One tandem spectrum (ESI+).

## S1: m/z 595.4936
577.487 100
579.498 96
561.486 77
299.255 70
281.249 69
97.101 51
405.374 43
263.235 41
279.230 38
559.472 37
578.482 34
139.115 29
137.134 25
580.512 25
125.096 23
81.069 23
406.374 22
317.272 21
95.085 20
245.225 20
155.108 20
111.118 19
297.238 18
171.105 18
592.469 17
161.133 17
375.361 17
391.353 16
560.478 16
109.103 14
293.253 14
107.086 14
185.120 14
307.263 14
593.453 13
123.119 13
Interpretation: Tentative composition C36H67O6+. This scan alone may not settle the call. Retention 718 s.

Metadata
Source: Homo sapiens
Mass spectrometer: maXis 4G
Preparation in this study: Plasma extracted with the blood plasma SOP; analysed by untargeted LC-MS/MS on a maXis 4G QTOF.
Material: blood plasma
Clinical group: healthy
Data set: Nobel twin study blood plasma
Keywords: blood, serum, twins, NAFLD, Cirrhosis
Accession: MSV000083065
